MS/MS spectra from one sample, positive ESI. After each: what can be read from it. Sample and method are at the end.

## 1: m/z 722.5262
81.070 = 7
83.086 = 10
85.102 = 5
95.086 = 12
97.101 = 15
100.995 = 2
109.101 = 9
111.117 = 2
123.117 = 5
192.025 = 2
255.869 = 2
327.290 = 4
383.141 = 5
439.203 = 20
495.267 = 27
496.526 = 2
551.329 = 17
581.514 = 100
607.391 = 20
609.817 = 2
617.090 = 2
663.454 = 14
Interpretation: Losses from the precursor: C3H9N to 663.454. Small ions: 109.101 C8H13+, 97.101 C7H13+, 95.086 C7H11+, 83.086 C6H11+, 81.070 C6H9+. Retention 5.8 min.

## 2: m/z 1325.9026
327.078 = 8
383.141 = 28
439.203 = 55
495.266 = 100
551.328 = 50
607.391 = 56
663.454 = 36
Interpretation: Likely Tris(2,4-di-tert-butylphenyl)phosphate, CC(C)(C)c1ccc(OP(=O)(Oc2ccc(C(C)(C)C)cc2C(C)(C)C)Oc2ccc(C(C)(C)C)cc2C(C)(C)C)c(C(C)(C)C)c1 (C42H63O4P, [2M+H]+). Another ion of the same compound would help confirm this. Estimated probability 0.74. Retention 5.8 min.

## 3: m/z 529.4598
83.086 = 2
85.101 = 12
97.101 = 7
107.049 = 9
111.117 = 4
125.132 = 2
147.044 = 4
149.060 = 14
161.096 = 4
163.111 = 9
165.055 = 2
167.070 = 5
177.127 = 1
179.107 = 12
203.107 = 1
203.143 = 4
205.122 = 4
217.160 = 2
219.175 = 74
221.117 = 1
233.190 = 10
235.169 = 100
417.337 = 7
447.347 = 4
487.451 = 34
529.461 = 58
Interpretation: Tentative composition C35H61O3+. Estimated probability 0.69. Retention 5.8 min.
Annotated peaks: m/z 529.461 C35H61O3+ (precursor); m/z 487.451 C33H59O2+ loss of C2H2O; m/z 417.337 C27H45O3+ loss of C8H16; m/z 235.169 C15H23O2+; m/z 233.190 C16H25O+; m/z 219.175 C15H23O+; m/z 205.122 C13H17O2+; m/z 179.107 C11H15O2+; m/z 167.070 C9H11O3+; m/z 163.111 C11H15O+; m/z 149.060 C9H9O2+; m/z 107.049 C7H7O+; m/z 97.101 C7H13+; m/z 85.101 C6H13+
Ranked candidates: CCCCCCCCCCCCCCCCCCOC(=O)CC(O)c1cc(C(C)(C)C)c(O)c(C(C)(C)C)c1 as [M+H-H2O]+: 0.30; CCCCCCCCCCCCCCCCCCOC(=O)C=Cc1cc(C(C)(C)C)c(O)c(C(C)(C)C)c1 as [M+H]+: 0.12; not listed: 0.58

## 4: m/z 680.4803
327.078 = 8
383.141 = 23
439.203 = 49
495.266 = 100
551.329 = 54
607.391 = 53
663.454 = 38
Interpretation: Likely Tris(2,4-di-tert-butylphenyl)phosphate, CC(C)(C)c1ccc(OP(=O)(Oc2ccc(C(C)(C)C)cc2C(C)(C)C)Oc2ccc(C(C)(C)C)cc2C(C)(C)C)c(C(C)(C)C)c1 (C42H63O4P, [M+NH4]+). Likely class: Organic phosphoric acids and derivatives. Estimated probability 0.84. Retention 5.8 min.
Annotated peaks: m/z 663.454 C42H64O4P+ loss of NH3; m/z 607.391 C38H56O4P+ loss of C4H11N; m/z 551.329 C34H48O4P+ loss of C8H19N; m/z 495.266 C30H40O4P+ loss of C12H27N; m/z 439.203 C26H32O4P+; m/z 383.141 C22H24O4P+; m/z 327.078 C18H16O4P+
Ranked candidates for C42H63O4P [M+NH4]+: Tris(2,4-di-tert-butylphenyl)phosphate, CC(C)(C)c1ccc(OP(=O)(Oc2ccc(C(C)(C)C)cc2C(C)(C)C)Oc2ccc(C(C)(C)C)cc2C(C)(C)C)c(C(C)(C)C)c1: 0.84; not listed: 0.16

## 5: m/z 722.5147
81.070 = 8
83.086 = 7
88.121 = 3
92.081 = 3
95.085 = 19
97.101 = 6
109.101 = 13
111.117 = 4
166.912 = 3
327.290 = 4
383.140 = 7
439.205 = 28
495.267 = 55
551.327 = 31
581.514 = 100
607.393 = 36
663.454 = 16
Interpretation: Small ions: 109.101 C8H13+, 97.101 C7H13+, 95.085 C7H11+, 83.086 C6H11+, 81.070 C6H9+. Retention 5.8 min.

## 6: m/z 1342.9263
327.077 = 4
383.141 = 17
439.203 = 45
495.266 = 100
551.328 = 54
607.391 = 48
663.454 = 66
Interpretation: Ion formula C84H130NO8P2+; adduct and structure open. Another ion of the same compound would help confirm this. Much of the strong signal is not assigned to this ion. Retention 5.8 min.

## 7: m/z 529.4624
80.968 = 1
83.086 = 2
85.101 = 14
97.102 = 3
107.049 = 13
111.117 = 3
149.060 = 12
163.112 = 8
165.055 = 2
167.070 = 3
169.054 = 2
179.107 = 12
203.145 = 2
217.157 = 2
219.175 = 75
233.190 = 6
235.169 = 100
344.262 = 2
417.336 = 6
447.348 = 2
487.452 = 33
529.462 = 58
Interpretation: Tentative composition C35H61O3+. Estimated probability 0.66. Retention 5.8 min.
Annotated peaks: m/z 529.462 C35H61O3+ (precursor); m/z 487.452 C33H59O2+ loss of C2H2O; m/z 417.336 C27H45O3+ loss of C8H16; m/z 235.169 C15H23O2+; m/z 233.190 C16H25O+; m/z 219.175 C15H23O+; m/z 179.107 C11H15O2+; m/z 163.112 C11H15O+; m/z 149.060 C9H9O2+; m/z 107.049 C7H7O+; m/z 85.101 C6H13+
Ranked candidates for C35H60O3 [M+H]+: CCCCCCCCCCCCCCCCCCOC(=O)C=Cc1cc(C(C)(C)C)c(O)c(C(C)(C)C)c1: 0.12; not listed: 0.88

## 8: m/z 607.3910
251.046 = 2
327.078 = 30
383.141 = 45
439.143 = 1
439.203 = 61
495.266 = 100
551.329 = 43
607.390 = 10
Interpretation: Likely formula C38H55O4P ([M+H]+, ion C38H56O4P+). Estimated probability 0.86. Retention 5.9 min.
Annotated peaks: m/z 607.390 C38H56O4P+ (precursor); m/z 551.329 C34H48O4P+ loss of C4H8; m/z 495.266 C30H40O4P+ loss of C8H16; m/z 439.203 C26H32O4P+ loss of C12H24; m/z 383.141 C22H24O4P+; m/z 327.078 C18H16O4P+
Ranked candidates for C38H55O4P [M+H]+: CC(C)(C)c1ccc(OP(=O)(Oc2ccc(C(C)(C)C)cc2C(C)(C)C)Oc2ccc(C(C)(C)C)cc2C(C)(C)C)cc1 (in silico): 0.16; (2-tert-butylphenyl) bis(2,4-ditert-butylphenyl) phosphate, CC(C)(C)c1ccc(OP(=O)(Oc2ccccc2C(C)(C)C)Oc2ccc(C(C)(C)C)cc2C(C)(C)C)c(C(C)(C)C)c1: 0.04; not listed: 0.80

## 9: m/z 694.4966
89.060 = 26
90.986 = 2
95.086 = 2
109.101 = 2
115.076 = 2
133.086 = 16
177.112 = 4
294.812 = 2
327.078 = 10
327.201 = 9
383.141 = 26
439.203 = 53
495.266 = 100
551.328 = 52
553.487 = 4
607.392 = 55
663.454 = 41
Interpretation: Losses from the precursor: CH5N to 663.454. Small ions: 89.060 C4H9O2+. Often a marker: 89.060 (polyethylene glycol unit); isomers are possible. Retention 5.9 min.

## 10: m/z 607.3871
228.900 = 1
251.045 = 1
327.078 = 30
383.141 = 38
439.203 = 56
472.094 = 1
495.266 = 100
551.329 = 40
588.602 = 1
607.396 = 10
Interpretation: Likely formula C38H55O4P ([M+H]+, ion C38H56O4P+). A better scan would help confirm this. Estimated probability 0.81. Retention 5.9 min.
Annotated peaks: m/z 607.396 C38H56O4P+ (precursor); m/z 551.329 C34H48O4P+ loss of C4H8; m/z 495.266 C30H40O4P+ loss of C8H16; m/z 439.203 C26H32O4P+ loss of C12H24; m/z 383.141 C22H24O4P+; m/z 327.078 C18H16O4P+
Ranked candidates for C38H55O4P [M+H]+: CC(C)(C)c1ccc(OP(=O)(Oc2ccc(C(C)(C)C)cc2C(C)(C)C)Oc2ccc(C(C)(C)C)cc2C(C)(C)C)cc1 (in silico): 0.13; (2-tert-butylphenyl) bis(2,4-ditert-butylphenyl) phosphate, CC(C)(C)c1ccc(OP(=O)(Oc2ccccc2C(C)(C)C)Oc2ccc(C(C)(C)C)cc2C(C)(C)C)c(C(C)(C)C)c1: 0.03; not listed: 0.84

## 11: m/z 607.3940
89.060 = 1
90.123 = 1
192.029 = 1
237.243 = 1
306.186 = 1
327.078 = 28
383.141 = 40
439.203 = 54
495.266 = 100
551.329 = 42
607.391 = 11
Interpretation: Likely formula C38H55O4P ([M+H]+, ion C38H56O4P+). Estimated probability 0.86. Retention 5.9 min.
Annotated peaks: m/z 607.391 C38H56O4P+ (precursor); m/z 551.329 C34H48O4P+ loss of C4H8; m/z 495.266 C30H40O4P+ loss of C8H16; m/z 439.203 C26H32O4P+ loss of C12H24; m/z 383.141 C22H24O4P+; m/z 327.078 C18H16O4P+
Ranked candidates for C38H55O4P [M+H]+: CC(C)(C)c1ccc(OP(=O)(Oc2ccc(C(C)(C)C)cc2C(C)(C)C)Oc2ccc(C(C)(C)C)cc2C(C)(C)C)cc1 (in silico): 0.16; (2-tert-butylphenyl) bis(2,4-ditert-butylphenyl) phosphate, CC(C)(C)c1ccc(OP(=O)(Oc2ccccc2C(C)(C)C)Oc2ccc(C(C)(C)C)cc2C(C)(C)C)c(C(C)(C)C)c1: 0.04; not listed: 0.80

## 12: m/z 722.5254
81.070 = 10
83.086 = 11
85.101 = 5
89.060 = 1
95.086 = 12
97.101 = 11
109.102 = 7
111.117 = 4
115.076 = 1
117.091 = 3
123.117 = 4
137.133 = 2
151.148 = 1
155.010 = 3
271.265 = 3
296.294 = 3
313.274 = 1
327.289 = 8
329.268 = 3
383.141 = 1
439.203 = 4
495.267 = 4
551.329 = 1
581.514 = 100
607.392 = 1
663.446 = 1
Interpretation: Small ions: 109.102 C8H13+, 97.101 C7H13+, 95.086 C7H11+, 83.086 C6H11+, 81.070 C6H9+. Retention 5.9 min.

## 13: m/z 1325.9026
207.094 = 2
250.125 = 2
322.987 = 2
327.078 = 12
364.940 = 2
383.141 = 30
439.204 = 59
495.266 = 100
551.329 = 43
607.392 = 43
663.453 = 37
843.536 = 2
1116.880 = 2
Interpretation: Likely Tris(2,4-di-tert-butylphenyl)phosphate, CC(C)(C)c1ccc(OP(=O)(Oc2ccc(C(C)(C)C)cc2C(C)(C)C)Oc2ccc(C(C)(C)C)cc2C(C)(C)C)c(C(C)(C)C)c1 (C42H63O4P, [2M+H]+). Another ion of the same compound would help confirm this. Estimated probability 0.74. Retention 5.9 min.

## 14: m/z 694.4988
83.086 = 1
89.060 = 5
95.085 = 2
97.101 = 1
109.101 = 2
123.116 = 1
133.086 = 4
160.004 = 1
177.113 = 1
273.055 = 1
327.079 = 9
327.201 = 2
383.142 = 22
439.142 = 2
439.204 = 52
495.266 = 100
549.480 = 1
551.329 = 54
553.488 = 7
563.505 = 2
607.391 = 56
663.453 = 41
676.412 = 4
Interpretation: Tentative composition C36H73NO9P+. A better scan would help confirm this. Much of the strong signal is not assigned to this ion. Retention 5.9 min.

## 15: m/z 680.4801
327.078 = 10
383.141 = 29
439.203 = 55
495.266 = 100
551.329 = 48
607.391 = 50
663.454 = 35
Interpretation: Likely Tris(2,4-di-tert-butylphenyl)phosphate, CC(C)(C)c1ccc(OP(=O)(Oc2ccc(C(C)(C)C)cc2C(C)(C)C)Oc2ccc(C(C)(C)C)cc2C(C)(C)C)c(C(C)(C)C)c1 (C42H63O4P, [M+NH4]+). Estimated probability 0.84. Retention 5.9 min.
Annotated peaks: m/z 663.454 C42H64O4P+ loss of NH3; m/z 607.391 C38H56O4P+ loss of C4H11N; m/z 551.329 C34H48O4P+ loss of C8H19N; m/z 495.266 C30H40O4P+ loss of C12H27N; m/z 439.203 C26H32O4P+; m/z 383.141 C22H24O4P+; m/z 327.078 C18H16O4P+
Ranked candidates for C42H63O4P [M+NH4]+: Tris(2,4-di-tert-butylphenyl)phosphate, CC(C)(C)c1ccc(OP(=O)(Oc2ccc(C(C)(C)C)cc2C(C)(C)C)Oc2ccc(C(C)(C)C)cc2C(C)(C)C)c(C(C)(C)C)c1: 0.84; not listed: 0.16

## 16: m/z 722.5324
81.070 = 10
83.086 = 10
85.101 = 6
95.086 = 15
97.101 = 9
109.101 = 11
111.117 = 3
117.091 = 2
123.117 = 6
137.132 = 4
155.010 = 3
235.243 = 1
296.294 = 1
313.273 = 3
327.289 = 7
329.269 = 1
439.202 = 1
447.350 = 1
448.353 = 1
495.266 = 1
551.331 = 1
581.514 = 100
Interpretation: Tentative composition C38H77NO9P+. Estimated probability 0.65. Retention 5.9 min.
Annotated peaks: m/z 581.514 C36H69O5+ loss of C2H8NO4P; m/z 327.289 C20H39O3+; m/z 137.132 C10H17+; m/z 123.117 C9H15+; m/z 109.101 C8H13+; m/z 97.101 C7H13+; m/z 95.086 C7H11+; m/z 85.101 C6H13+; m/z 83.086 C6H11+; m/z 81.070 C6H9+

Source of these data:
MS platform: Q-Exactive
Study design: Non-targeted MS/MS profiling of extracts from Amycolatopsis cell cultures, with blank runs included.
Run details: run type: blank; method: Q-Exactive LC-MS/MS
Project: Amycolatopsis Extracts
Accession: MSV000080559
